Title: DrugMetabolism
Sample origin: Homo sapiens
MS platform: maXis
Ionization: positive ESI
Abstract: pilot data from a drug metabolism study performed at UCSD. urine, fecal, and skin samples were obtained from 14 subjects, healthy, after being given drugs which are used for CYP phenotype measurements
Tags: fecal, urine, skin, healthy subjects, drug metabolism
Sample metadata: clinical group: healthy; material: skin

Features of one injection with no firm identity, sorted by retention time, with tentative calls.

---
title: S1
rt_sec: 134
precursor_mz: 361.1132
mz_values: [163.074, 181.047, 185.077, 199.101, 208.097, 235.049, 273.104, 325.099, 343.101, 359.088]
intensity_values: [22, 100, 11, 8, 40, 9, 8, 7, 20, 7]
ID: Mass differences fit H2O to 343.101. Ranked ion formulas (unconfirmed): C19H16F3N2O2+ (score 0.73, explains 82%). Top candidate: [M+H]+ of C19H15F3N2O2. If C19H16F3N2O2+: peaks explained: 343.101 C19H14F3N2O+, 181.047 C7H8F3O2+.

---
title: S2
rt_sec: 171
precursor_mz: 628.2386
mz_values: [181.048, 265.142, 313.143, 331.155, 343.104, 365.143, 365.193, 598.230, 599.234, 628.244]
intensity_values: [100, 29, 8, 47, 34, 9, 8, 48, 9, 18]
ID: Mass differences fit CH2O to 598.230. Ranked ion formulas (unconfirmed): C25H42NO17+ (score 0.35, explains 93%).

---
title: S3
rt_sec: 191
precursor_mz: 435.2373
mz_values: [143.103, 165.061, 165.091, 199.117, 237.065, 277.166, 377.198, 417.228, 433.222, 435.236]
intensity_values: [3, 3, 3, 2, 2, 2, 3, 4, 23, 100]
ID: Mass differences fit H2O to 417.228.

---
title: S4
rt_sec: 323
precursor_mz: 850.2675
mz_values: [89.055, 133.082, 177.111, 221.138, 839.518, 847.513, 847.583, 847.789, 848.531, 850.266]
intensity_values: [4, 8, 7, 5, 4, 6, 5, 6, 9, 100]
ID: No confident match or formula.

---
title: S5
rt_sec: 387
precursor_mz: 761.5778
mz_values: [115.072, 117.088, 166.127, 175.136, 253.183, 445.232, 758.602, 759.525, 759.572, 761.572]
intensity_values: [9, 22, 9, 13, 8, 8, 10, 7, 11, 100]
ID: Tentative composition C41H82N2O8P+. Another ion of the same compound would help confirm this.
